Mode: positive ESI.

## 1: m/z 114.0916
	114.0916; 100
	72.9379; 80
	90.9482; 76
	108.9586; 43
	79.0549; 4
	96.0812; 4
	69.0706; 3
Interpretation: Ion formula probably C6H12NO+. Much of the strong signal is not assigned to this ion. Retention time: 5.0 min.

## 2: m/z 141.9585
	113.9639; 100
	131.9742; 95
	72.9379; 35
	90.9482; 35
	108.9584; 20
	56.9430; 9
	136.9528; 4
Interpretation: Likely inorganic or metal-containing ion. Retention time: 4.7 min.

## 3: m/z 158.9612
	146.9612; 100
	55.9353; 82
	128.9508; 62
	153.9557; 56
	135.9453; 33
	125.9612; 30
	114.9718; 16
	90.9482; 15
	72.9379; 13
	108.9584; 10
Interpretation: Likely inorganic or metal-containing ion. Retention time: 4.4 min.

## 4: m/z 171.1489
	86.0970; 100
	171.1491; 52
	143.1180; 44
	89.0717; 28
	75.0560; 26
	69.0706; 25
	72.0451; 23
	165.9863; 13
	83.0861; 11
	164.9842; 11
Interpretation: Ion C9H19N2O+, likely [M+H]+ of C9H18N2O; structure open. Retention time: 4.3 min.
Fragment ions: 171.1491 C9H19N2O+ (precursor) | 143.1180 C7H15N2O+ loss of C2H4 | 89.0717 C3H9N2O+ loss of C6H10 | 86.0970 C5H12N+ loss of C4H7NO | 83.0861 C6H11+ loss of C3H8N2O | 75.0560 C2H7N2O+ loss of C7H12 | 72.0451 C3H6NO+ loss of C6H13N | 69.0706 C5H9+

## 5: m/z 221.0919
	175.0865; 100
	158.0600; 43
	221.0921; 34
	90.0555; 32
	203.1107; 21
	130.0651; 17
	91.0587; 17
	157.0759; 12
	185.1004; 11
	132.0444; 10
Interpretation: Ion C11H13N2O3+, likely [M+H]+ of C11H12N2O3; structure open. Retention time: 4.5 min.
Fragment ions: 221.0921 C11H13N2O3+ (precursor) | 175.0865 C10H11N2O+ loss of CH2O2 | 158.0600 C10H8NO+ loss of CH5NO2 | 157.0759 C10H9N2+ loss of CH2O2 + H2O | 132.0444 C8H6NO+ loss of C3H7NO2 | 130.0651 C9H8N+ loss of C2H5NO3 | 90.0555 C3H8NO2+
Candidates for C11H12N2O3 [M+H]+, with the chance of each: Oxindolylalanine, NC(CC1C(=O)Nc2ccccc21)C(=O)O, p=48% | 2-amino-3-(3-hydroxyindol-3-yl)propanoic acid, NC(CC1(O)C=Nc2ccccc21)C(=O)O, p=4% | 2-(3-amino-2-oxo-3,4-dihydro-1H-quinolin-4-yl)acetic acid, NC1C(=O)Nc2ccccc2C1CC(=O)O, p=4% | none of these, p=44%

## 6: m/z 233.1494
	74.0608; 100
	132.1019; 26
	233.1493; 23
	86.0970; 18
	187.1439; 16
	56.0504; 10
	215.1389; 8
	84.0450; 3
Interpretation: Ion C10H21N2O4+, likely [M+H]+ of C10H20N2O4; structure open. Class: Carboxylic acids and derivatives. Retention time: 4.8 min.
Fragment ions: 233.1493 C10H21N2O4+ (precursor) | 215.1389 C10H19N2O3+ loss of H2O | 187.1439 C9H19N2O2+ loss of CH2O2 | 132.1019 C6H14NO2+ | 86.0970 C5H12N+ | 74.0608 C3H8NO+ | 56.0504 C3H6N+
Candidates for C10H20N2O4 [M+H]+, with the chance of each: Threonylleucine, CC(C)CC(NC(=O)C(N)C(C)O)C(=O)O, p=30% | Thr-Ile, CCC(C)C(NC(=O)C(N)C(C)O)C(=O)O, p=10% | none of these, p=60%

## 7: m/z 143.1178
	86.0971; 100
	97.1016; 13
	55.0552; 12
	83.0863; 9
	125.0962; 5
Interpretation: Ion C7H15N2O+, likely [M+H]+ of C7H14N2O; structure open. Retention time: 4.7 min.
Fragment ions: 86.0971 C5H12N+ loss of C2H3NO | 83.0863 C6H11+ loss of CH4N2O | 55.0552 C4H7+ loss of C3H8N2O

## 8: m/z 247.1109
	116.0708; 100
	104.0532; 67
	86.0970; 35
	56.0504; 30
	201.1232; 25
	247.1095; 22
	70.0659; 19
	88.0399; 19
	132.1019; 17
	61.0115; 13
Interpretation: Likely Methionylproline, CSCCC(N)C(=O)N1CCCC1C(=O)O or a close isomer (C10H18N2O3S, [M+H]+). Class: Carboxylic acids and derivatives. Retention time: 4.5 min.
Fragment ions: 247.1095 C10H19N2O3S+ (precursor) | 201.1232 C9H17N2O3+ loss of CH2S | 132.1019 C6H14NO2+ | 116.0708 C5H10NO2+ | 104.0532 C4H10NS+ | 88.0399 C3H6NO2+ | 86.0970 C5H12N+ | 70.0659 C4H8N+ | 61.0115 C2H5S+ | 56.0504 C3H6N+
Candidates for C10H18N2O3S [M+H]+, with the chance of each: Methionylproline, CSCCC(N)C(=O)N1CCCC1C(=O)O, p=74% | none of these, p=26%

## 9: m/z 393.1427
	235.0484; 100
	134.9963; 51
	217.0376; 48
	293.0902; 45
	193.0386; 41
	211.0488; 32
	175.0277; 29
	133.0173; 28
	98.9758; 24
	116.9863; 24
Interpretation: Probably not a sample metabolite as such: calcium adduct ion, CaC15H29O9+. Retention time: 4.7 min.

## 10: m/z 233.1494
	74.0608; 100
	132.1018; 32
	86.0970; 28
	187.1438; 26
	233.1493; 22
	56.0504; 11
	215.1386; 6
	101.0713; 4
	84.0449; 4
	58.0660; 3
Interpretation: Ion C10H21N2O4+, likely [M+H]+ of C10H20N2O4; structure open. Class: Carboxylic acids and derivatives. Retention time: 4.4 min.
Fragment ions: 233.1493 C10H21N2O4+ (precursor) | 187.1438 C9H19N2O2+ loss of CH2O2 | 132.1018 C6H14NO2+ | 101.0713 C4H9N2O+ | 86.0970 C5H12N+ | 74.0608 C3H8NO+ | 56.0504 C3H6N+
Candidates for C10H20N2O4 [M+H]+, with the chance of each: Threonylleucine, CC(C)CC(NC(=O)C(N)C(C)O)C(=O)O, p=30% | Thr-Ile, CCC(C)C(NC(=O)C(N)C(C)O)C(=O)O, p=10% | none of these, p=60%

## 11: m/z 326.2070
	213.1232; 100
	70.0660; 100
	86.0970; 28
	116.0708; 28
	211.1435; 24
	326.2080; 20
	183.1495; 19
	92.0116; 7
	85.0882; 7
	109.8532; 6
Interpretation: Tentatively Ile-Pro-Pro, CCC(C)C(N)C(=O)N1CCCC1C(=O)N1CCCC1C(=O)O or a related isomer (C16H27N3O4, [M+H]+). Class: Polypeptides. Retention time: 5.1 min.
Fragment ions: 326.2080 C16H28N3O4+ (precursor) | 213.1232 C10H17N2O3+ | 183.1495 C10H19N2O+ | 116.0708 C5H10NO2+ | 86.0970 C5H12N+ | 70.0660 C4H8N+
Candidates for C16H27N3O4 [M+H]+, with the chance of each: Ile-Pro-Pro, CCC(C)C(N)C(=O)N1CCCC1C(=O)N1CCCC1C(=O)O, p=57% | Leu-Pro-Pro, CC(C)CC(N)C(=O)N1CCCC1C(=O)N1CCCC1C(=O)O, p=13% | none of these, p=30%

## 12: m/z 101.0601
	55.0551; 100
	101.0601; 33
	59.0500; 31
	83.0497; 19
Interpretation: Mass differences fit H2O to 83.0497, C2H2O to 59.0500, CH2O2 to 55.0551. Fragments with one fitting formula: 83.0497 C5H7O+. Retention time: 4.7 min.

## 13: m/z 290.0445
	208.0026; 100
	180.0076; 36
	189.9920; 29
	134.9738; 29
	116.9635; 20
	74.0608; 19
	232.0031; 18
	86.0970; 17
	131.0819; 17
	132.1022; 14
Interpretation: Probably not a sample metabolite as such: iron adduct ion, FeC10H18O6+. Retention time: 4.7 min.

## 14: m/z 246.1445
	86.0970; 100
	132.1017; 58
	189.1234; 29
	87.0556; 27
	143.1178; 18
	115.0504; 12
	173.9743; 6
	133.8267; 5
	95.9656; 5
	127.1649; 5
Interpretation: Tentatively Gly-Gly-Leu, CC(C)CC(NC(=O)CNC(=O)CN)C(=O)O or a related isomer (C10H19N3O4, [M+H]+). Class: Carboxylic acids and derivatives. Retention time: 5.0 min.
Fragment ions: 189.1234 C8H17N2O3+ loss of C2H3NO | 143.1178 C7H15N2O+ | 132.1017 C6H14NO2+ | 115.0504 C4H7N2O2+ | 87.0556 C3H7N2O+ | 86.0970 C5H12N+
Candidates for C10H19N3O4 [M+H]+, with the chance of each: Gly-Gly-Leu, CC(C)CC(NC(=O)CNC(=O)CN)C(=O)O, p=62% | Gly-Gly-Ile, CCC(C)C(NC(=O)CNC(=O)CN)C(=O)O, p=4% | none of these, p=34%

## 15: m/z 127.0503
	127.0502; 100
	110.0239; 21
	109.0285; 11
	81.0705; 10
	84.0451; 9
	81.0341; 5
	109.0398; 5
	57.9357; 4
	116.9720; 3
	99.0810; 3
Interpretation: Ion C5H7N2O2+, likely [M+H]+ of C5H6N2O2; structure open. Retention time: 4.4 min.

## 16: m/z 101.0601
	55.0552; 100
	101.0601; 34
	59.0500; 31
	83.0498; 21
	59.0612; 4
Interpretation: Mass differences fit H2O to 83.0498, C2H2O to 59.0500, CH2O2 to 55.0552. Fragments with one fitting formula: 83.0498 C5H7O+. Retention time: 5.1 min.

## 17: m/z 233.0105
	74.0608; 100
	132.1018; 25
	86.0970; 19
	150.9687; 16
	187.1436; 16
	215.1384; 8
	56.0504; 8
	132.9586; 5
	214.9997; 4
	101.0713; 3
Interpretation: Unassigned. Retention time: 4.8 min.

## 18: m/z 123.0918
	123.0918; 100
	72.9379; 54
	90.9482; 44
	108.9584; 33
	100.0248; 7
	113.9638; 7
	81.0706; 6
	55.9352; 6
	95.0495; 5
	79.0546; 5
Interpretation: Ion formula probably C7H11N2+. This spectrum alone may not be enough to confirm it. Much of the strong signal is not assigned to this ion. Retention time: 4.9 min.

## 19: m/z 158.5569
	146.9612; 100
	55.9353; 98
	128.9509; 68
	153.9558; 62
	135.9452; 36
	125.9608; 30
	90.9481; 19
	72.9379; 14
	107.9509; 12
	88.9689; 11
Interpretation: Likely inorganic or metal-containing ion. Retention time: 4.8 min.

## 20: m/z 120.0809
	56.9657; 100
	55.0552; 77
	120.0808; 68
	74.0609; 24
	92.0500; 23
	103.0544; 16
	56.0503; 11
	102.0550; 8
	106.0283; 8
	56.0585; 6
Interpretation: Ion formula C8H10N+; adduct and structure open. A better scan would help confirm this. Retention time: 4.8 min.
Fragment ions: 120.0808 C8H10N+ (precursor) | 103.0544 C8H7+ loss of NH3 | 92.0500 C6H6N+ loss of C2H4 | 56.0503 C3H6N+ loss of C5H4 | 55.0552 C4H7+ loss of C4H3N

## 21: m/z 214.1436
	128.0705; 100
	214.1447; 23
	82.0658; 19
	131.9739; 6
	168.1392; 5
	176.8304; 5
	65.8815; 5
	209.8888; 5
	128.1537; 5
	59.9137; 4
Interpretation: Ion C11H20NO3+, likely [M+H]+ of C11H19NO3; structure open. Class: Carboxylic acids and derivatives. Retention time: 5.0 min.
Fragment ions: 214.1447 C11H20NO3+ (precursor) | 168.1392 C10H18NO+ loss of CH2O2 | 128.0705 C6H10NO2+ loss of C5H10O | 82.0658 C5H8N+
Candidates for C11H19NO3 [M+H]+, with the chance of each: CCCC(=O)CC1CCCC(C(=O)O)N1 (in silico), p=12% | none of these, p=88%

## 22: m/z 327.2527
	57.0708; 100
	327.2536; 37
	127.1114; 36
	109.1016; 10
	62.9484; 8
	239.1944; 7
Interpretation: Ion formula probably C19H35O4+. Retention time: 4.5 min.
Fragment ions: 327.2536 C19H35O4+ (precursor) | 127.1114 C8H15O+ | 109.1016 C8H13+ | 57.0708 C4H9+

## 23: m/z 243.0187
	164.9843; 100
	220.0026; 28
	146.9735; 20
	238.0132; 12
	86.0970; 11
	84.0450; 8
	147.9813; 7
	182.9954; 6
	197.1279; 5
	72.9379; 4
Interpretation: Probably not a sample metabolite as such: iron adduct ion, FeC8H13NO4+. Retention time: 4.3 min.

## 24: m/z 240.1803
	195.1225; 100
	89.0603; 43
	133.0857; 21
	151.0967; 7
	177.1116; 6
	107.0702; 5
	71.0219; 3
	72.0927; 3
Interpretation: [M+NH4]+ of C10H22O5, probably 3,6,9,12-Tetraoxatetradecan-1-ol, CCOCCOCCOCCOCCO. Class: Organooxygen compounds. Retention time: 4.6 min.
Fragment ions: 195.1225 C8H19O5+ loss of C2H7N | 151.0967 C6H15O4+ (*OCCOCCOCCO) | 107.0702 C4H11O3+ (*OCCOCCO) | 89.0603 C4H9O2+
Candidates for C10H22O5 [M+NH4]+, with the chance of each: 3,6,9,12-Tetraoxatetradecan-1-ol, CCOCCOCCOCCOCCO, p=73% | none of these, p=27%

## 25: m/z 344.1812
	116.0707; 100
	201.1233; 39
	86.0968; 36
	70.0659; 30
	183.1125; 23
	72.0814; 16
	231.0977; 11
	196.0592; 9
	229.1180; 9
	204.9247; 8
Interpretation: Tentatively Leu-Asp-Pro, CC(C)CC(N)C(=O)NC(CC(=O)O)C(=O)N1CCCC1C(=O)O or a related isomer (C15H25N3O6, [M+H]+). Class: Polypeptides. Retention time: 4.9 min.
Fragment ions: 231.0977 C9H15N2O5+ | 201.1233 C9H17N2O3+ | 183.1125 C9H15N2O2+ | 116.0707 C5H10NO2+ | 86.0968 C5H12N+ | 72.0814 C4H10N+ | 70.0659 C4H8N+
Candidates for C15H25N3O6 [M+H]+, with the chance of each: Ile-Asp-Pro, CCC(C)C(N)C(=O)NC(CC(=O)O)C(=O)N1CCCC1C(=O)O, p=18% | Leu-Asp-Pro, CC(C)CC(N)C(=O)NC(CC(=O)O)C(=O)N1CCCC1C(=O)O, p=17% | none of these, p=65%

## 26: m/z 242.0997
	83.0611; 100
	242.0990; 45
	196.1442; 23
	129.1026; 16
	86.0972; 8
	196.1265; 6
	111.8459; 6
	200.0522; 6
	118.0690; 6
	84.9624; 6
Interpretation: Ion formula C9H17NNaO5+; adduct and structure open. A better scan would help confirm this. Much of the strong signal is not assigned to this ion. Retention time: 4.5 min.

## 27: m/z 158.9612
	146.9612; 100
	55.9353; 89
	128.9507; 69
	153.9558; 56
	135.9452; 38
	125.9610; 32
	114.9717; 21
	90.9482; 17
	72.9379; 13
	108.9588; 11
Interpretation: Likely inorganic or metal-containing ion. Retention time: 5.0 min.

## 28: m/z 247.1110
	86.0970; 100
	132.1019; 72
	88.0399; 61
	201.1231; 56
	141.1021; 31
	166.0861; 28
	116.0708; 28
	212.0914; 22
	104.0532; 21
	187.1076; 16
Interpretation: Tentatively Methionylproline, CSCCC(N)C(=O)N1CCCC1C(=O)O or a related isomer (C10H18N2O3S, [M+H]+). Class: Carboxylic acids and derivatives. Retention time: 4.9 min.
Fragment ions: 201.1231 C9H17N2O3+ loss of CH2S | 187.1076 C8H15N2O3+ loss of C2H4S | 166.0861 C9H12NO2+ loss of CH7NOS | 141.1021 C7H13N2O+ | 132.1019 C6H14NO2+ | 116.0708 C5H10NO2+ | 104.0532 C4H10NS+ | 88.0399 C3H6NO2+ | 86.0970 C5H12N+
Candidates for C10H18N2O3S [M+H]+, with the chance of each: Methionylproline, CSCCC(N)C(=O)N1CCCC1C(=O)O, p=67% | none of these, p=33%

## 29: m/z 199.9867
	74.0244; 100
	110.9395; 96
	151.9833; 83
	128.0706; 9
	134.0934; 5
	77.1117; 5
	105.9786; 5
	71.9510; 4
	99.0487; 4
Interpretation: Ion C4H10NO2S3+, likely [M+H]+ of C4H9NO2S3; structure open. Class: Carboxylic acids and derivatives. Retention time: 4.4 min.
Fragment ions: 151.9833 C3H6NO2S2+ loss of CH4S | 110.9395 CH3S3+ loss of C3H7NO2 | 105.9786 C2H4NS2+ loss of C2H6O2S | 74.0244 C2H4NO2+
Candidates for C4H9NO2S3 [M+H]+, with the chance of each: CSSSCC(N)C(=O)O (in silico), p=21% | none of these, p=79%

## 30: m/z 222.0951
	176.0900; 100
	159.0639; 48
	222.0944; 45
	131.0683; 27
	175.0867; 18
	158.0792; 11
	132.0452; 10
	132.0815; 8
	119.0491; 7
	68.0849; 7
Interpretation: Ion formula C11H13N2O3+; adduct and structure open. What was isolated is the M+1 isotope of that ion. Retention time: 4.3 min.

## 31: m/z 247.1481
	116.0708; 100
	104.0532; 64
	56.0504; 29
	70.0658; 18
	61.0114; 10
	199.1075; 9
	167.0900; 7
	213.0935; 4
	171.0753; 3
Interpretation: Ion C10H20N3O4+, likely [M+H]+ of C10H19N3O4; structure open. Class: Carboxylic acids and derivatives. What was isolated is the M+1 isotope of that ion. Retention time: 4.4 min.

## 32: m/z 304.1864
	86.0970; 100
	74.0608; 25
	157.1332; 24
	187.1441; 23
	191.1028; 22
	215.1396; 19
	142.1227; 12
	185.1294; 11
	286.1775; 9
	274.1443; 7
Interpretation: Ion C13H26N3O5+, likely [M+H]+ of C13H25N3O5; structure open. Class: Polypeptides. Retention time: 4.4 min.
Fragment ions: 286.1775 C13H24N3O4+ loss of H2O | 215.1396 C10H19N2O3+ loss of C3H7NO2 | 191.1028 C7H15N2O4+ | 187.1441 C9H19N2O2+ | 185.1294 C9H17N2O2+ | 157.1332 C8H17N2O+ | 142.1227 C8H16NO+ | 86.0970 C5H12N+ | 74.0608 C3H8NO+
Candidates for C13H25N3O5 [M+H]+, with the chance of each: Ile-Ala-Thr, CCC(C)C(N)C(=O)NC(C)C(=O)NC(C(=O)O)C(C)O, p=23% | Ile-Thr-Ala, CCC(C)C(N)C(=O)NC(C(=O)NC(C)C(=O)O)C(C)O, p=4% | none of these, p=73%

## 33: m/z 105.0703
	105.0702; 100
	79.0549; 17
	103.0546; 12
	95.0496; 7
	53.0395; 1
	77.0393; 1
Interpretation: Ion formula C8H9+; adduct and structure open. Retention time: 5.1 min.

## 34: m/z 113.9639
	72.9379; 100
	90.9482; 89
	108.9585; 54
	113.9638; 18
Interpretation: Probably not a sample metabolite as such: iron adduct ion, FeC2H4NO+. Retention time: 4.8 min.

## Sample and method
MS platform: Q Exactive
Sample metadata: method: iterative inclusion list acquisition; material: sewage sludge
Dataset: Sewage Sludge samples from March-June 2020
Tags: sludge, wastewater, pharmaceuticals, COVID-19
